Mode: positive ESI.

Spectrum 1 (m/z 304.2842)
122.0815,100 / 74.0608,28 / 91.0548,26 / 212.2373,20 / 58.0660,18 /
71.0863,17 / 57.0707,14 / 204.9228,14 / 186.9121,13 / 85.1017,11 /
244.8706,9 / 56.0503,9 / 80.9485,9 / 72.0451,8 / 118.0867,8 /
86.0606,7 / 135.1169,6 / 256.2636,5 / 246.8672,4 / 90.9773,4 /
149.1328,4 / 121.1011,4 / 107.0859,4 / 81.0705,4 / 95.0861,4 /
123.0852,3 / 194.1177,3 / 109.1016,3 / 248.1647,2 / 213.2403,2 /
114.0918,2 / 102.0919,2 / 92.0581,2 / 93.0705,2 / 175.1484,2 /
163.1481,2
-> Ion formula probably C17H38NO3+. This scan alone may not settle the call. It comes off at 1.8 min.
Peak assignments: 256.2636 = C16H34NO+ loss of CH4O2 | 212.2373 = C14H30N+ loss of C3H8O3 | 149.1328 = C11H17+ | 135.1169 = C10H15+ | 122.0815 = C4H12NO3+ | 118.0867 = C5H12NO2+ | 91.0548 = C7H7+ | 86.0606 = C4H8NO+ | 85.1017 = C6H13+ | 74.0608 = C3H8NO+ | 72.0451 = C3H6NO+ | 71.0863 = C5H11+ | 58.0660 = C3H8N+ | 57.0707 = C4H9+ | 56.0503 = C3H6N+

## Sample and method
Organism: Mus musculus
Mass spectrometer: Q Exactive Plus
Material: cells
Strain: Neuro-2a
Treatment: acetamiprid
Project: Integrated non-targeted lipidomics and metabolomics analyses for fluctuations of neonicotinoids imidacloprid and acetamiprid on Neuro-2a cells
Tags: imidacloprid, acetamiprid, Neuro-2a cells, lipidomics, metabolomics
